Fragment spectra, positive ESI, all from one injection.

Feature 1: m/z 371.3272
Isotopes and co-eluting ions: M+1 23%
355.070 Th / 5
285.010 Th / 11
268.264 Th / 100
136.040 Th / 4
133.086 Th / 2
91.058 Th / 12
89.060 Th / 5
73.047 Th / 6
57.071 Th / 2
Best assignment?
Low-mass fragments fit 89.060 C4H9O2+. Candidate ion formulas, none certain: C21H43N2O3+ (44% of fragment height). Observed at 0.8 min.

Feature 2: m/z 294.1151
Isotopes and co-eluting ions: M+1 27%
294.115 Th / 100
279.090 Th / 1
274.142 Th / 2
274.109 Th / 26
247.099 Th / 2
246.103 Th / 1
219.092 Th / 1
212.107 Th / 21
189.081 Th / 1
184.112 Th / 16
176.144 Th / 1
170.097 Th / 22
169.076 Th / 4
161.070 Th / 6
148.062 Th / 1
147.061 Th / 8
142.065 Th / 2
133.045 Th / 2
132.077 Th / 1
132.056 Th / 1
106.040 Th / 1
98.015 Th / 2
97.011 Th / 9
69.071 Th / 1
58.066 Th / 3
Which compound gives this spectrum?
Losses from the precursor: HF to 274.109. Low-mass fragments fit 170.097 C12H12N+, 142.065 C10H8N+, 58.066 C3H8N+. Observed at 1.0 min.

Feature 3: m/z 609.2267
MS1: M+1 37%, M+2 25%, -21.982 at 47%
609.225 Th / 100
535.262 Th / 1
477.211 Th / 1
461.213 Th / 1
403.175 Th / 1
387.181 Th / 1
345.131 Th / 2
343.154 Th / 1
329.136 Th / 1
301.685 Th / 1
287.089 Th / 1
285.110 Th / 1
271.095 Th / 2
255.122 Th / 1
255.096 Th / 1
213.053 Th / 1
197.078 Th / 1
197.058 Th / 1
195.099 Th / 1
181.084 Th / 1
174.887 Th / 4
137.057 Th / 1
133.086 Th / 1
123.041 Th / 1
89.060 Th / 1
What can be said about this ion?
Low-mass fragments fit 133.086 C6H13O3+, 89.060 C4H9O2+. Commonly read as 133.086 (polyethylene glycol unit), 89.060 (polyethylene glycol unit), though other structures fit. Observed at 1.2 min.

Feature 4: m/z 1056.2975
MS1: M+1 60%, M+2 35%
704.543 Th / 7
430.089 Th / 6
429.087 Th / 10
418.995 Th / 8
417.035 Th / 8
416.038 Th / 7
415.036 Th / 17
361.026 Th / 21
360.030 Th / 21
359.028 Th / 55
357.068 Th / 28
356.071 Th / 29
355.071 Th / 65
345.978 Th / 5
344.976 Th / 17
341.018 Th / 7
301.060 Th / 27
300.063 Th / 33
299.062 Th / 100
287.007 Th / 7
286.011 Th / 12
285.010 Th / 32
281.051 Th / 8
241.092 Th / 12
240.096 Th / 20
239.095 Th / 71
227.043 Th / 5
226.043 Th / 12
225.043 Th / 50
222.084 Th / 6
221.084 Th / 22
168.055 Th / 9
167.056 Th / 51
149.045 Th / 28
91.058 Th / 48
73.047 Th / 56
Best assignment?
Likely siloxane background ion. Observed at 1.9 min.

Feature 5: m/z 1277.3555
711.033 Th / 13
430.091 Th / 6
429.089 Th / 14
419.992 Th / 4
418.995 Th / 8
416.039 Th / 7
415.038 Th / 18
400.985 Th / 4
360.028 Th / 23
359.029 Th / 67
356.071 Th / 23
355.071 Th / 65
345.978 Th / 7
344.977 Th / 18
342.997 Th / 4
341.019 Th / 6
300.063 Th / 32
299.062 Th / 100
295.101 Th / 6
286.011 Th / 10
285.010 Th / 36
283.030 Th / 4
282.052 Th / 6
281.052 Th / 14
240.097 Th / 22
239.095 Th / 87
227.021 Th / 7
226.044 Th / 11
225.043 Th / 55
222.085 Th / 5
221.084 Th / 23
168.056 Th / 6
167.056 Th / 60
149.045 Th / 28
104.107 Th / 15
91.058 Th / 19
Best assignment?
Low-mass fragments fit 149.045 C5H9O5+, 104.107 C5H14NO+. Commonly read as 104.107 (choline), though other structures fit. Observed at 2.1 min.

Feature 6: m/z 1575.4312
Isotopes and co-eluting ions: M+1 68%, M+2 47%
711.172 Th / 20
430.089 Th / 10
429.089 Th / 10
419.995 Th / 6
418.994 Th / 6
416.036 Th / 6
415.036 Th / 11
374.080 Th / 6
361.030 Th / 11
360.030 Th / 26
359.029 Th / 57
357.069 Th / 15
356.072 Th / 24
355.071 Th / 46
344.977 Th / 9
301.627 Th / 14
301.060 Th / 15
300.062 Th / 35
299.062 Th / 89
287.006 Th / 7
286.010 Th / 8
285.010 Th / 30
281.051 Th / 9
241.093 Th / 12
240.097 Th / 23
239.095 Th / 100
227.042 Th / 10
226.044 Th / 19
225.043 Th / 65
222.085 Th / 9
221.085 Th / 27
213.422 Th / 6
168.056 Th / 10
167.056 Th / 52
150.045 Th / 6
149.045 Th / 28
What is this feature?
Likely siloxane background ion. Observed at 2.3 min.

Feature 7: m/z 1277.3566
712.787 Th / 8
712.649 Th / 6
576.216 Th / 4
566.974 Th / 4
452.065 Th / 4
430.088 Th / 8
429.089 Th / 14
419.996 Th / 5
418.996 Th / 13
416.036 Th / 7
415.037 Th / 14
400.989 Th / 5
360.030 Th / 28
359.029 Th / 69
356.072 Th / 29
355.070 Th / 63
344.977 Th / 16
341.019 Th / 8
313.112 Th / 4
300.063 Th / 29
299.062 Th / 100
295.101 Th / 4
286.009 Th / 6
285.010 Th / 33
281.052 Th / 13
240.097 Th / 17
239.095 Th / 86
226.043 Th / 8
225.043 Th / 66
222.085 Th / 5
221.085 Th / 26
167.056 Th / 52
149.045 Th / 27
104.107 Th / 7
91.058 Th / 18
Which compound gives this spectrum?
Low-mass fragments fit 149.045 C5H9O5+, 104.107 C5H14NO+. Observed at 2.7 min.

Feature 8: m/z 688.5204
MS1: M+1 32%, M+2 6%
184.074 Th / 13 (C9H12O4+•)
177.112 Th / 15 (C8H17O4+)
151.894 Th / 3
133.086 Th / 49 (C6H13O3+)
131.070 Th / 3
120.058 Th / 3
117.091 Th / 9 (C6H13O2+)
105.070 Th / 10 (C8H9+)
99.117 Th / 4 (C7H15+)
97.102 Th / 4 (C7H13+)
89.060 Th / 100 (C4H9O2+)
87.045 Th / 8 (C4H7O2+)
85.102 Th / 17 (C6H13+)
83.086 Th / 3
73.065 Th / 9 (C4H9O+)
71.086 Th / 23 (C5H11+)
67.958 Th / 3
60.911 Th / 6
60.908 Th / 3
57.071 Th / 23 (C4H9+)
Identity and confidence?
Tentatively CCCCCCCCCCCCOCCOCCOCCOCCOCCOCCOCCOCCOCCOCCOCCO or a related isomer (C34H70O12, [M+NH4]+). Class: Organooxygen compounds. Observed at 2.7 min.
Possible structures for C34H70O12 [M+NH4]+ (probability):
CCCCCCCCCCCCOCCOCCOCCOCCOCCOCCOCCOCCOCCOCCOCCO, p=0.57
other, p=0.43

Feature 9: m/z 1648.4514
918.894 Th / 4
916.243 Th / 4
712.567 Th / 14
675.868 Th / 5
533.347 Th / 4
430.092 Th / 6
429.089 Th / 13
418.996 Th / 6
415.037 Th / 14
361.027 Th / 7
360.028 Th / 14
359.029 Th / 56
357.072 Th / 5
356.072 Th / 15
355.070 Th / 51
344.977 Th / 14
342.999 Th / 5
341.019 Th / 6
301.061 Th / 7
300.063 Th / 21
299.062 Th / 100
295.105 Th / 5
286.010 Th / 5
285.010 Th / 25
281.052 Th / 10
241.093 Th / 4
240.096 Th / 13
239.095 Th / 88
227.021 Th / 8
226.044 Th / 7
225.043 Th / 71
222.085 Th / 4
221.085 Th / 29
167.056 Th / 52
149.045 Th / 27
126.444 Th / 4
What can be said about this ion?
Likely siloxane background ion. Observed at 2.9 min.

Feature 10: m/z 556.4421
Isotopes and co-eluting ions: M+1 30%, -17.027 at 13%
371.229 Th / 2
260.180 Th / 2
257.247 Th / 3
227.200 Th / 2
216.255 Th / 6
216.228 Th / 10
177.112 Th / 15 (C8H17O4+)
169.196 Th / 2
133.086 Th / 52 (C6H13O3+)
117.091 Th / 5 (C6H13O2+)
113.133 Th / 3
111.118 Th / 3
99.118 Th / 4
97.102 Th / 3
89.060 Th / 100 (C4H9O2+)
87.045 Th / 6 (C4H7O2+)
85.102 Th / 21 (C6H13+)
73.066 Th / 8 (C4H9O+)
72.082 Th / 6
71.086 Th / 25 (C5H11+)
57.071 Th / 25 (C4H9+)
Identity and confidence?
Likely Octaethylene glycol monododecyl ether, CCCCCCCCCCCCOCCOCCOCCOCCOCCOCCOCCOCCO or a close isomer (C28H58O9, [M+NH4]+). Class: Organooxygen compounds. Observed at 2.9 min.
Possible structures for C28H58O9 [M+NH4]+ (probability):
Octaethylene glycol monododecyl ether, CCCCCCCCCCCCOCCOCCOCCOCCOCCOCCOCCOCCO, p=0.74
other, p=0.26

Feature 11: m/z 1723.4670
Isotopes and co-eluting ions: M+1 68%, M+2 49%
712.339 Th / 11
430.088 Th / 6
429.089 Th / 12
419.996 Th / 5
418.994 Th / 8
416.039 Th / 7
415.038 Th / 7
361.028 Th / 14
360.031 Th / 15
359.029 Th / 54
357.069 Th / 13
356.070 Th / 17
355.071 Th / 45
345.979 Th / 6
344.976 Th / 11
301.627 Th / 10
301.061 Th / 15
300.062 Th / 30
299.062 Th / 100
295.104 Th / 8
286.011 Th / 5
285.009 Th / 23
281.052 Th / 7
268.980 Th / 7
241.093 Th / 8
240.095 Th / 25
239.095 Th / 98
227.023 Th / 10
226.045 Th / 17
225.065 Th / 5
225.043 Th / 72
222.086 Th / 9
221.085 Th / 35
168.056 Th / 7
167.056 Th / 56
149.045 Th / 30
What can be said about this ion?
Likely siloxane background ion. Observed at 3.0 min.

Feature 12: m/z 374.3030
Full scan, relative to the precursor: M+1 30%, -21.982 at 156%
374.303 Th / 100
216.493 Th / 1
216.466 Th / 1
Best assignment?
Ion formula C22H41NNaO2+; adduct and structure open. This ion alone may not settle the call. Observed at 3.1 min.

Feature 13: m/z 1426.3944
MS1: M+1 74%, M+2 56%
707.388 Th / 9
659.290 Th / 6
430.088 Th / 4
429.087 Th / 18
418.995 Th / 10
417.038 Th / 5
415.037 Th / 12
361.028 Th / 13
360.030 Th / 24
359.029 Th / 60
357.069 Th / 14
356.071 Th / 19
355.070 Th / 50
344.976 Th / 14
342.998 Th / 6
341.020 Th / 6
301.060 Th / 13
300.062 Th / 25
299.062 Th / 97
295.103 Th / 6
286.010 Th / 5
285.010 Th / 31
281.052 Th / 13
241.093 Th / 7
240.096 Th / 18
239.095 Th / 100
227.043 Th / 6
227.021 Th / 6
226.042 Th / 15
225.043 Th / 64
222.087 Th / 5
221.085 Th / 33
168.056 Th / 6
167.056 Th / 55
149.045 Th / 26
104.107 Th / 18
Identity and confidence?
Low-mass fragments fit 149.045 C5H9O5+, 104.107 C5H14NO+. Commonly read as 104.107 (choline), though other structures fit. Observed at 3.2 min.

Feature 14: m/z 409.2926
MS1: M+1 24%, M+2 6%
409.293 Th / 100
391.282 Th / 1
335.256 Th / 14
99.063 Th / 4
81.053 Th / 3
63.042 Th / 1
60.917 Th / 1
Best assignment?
Candidate ion formulas, none certain: C22H42NaO5+ (47% of fragment height). Observed at 3.4 min.

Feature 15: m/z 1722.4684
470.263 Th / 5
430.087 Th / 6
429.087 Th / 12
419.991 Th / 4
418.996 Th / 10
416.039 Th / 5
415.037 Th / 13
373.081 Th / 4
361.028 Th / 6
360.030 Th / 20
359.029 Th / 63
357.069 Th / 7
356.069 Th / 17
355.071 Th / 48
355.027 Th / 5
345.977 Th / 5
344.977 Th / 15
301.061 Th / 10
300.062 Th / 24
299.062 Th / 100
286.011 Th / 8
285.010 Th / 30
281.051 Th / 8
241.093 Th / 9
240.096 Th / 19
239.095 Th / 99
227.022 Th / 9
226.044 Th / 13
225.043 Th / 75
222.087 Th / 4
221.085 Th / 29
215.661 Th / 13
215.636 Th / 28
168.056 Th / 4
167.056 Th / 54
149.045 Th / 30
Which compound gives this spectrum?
Likely siloxane background ion. Observed at 3.7 min.

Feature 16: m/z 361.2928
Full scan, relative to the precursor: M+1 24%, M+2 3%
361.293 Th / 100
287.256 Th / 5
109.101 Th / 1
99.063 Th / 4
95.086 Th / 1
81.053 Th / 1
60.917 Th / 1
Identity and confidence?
Low-mass fragments fit 109.101 C8H13+, 95.086 C7H11+. Observed at 3.8 min.

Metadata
Organism: Danio rerio
MS platform: Thermo Q Exactive HF-X Orbitrap
Preparation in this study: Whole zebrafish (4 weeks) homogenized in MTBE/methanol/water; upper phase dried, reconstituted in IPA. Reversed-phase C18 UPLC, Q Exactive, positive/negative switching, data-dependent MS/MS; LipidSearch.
This injection: material: muscle; genotype: tango2 mutant; method: reversed phase C18, positive/negative switching, lipidomics; time: 4 weeks; chromatography: Reversed phase; ACQUITY UPLC BEH C18 (100 x 2.1mm,1.7um)
Data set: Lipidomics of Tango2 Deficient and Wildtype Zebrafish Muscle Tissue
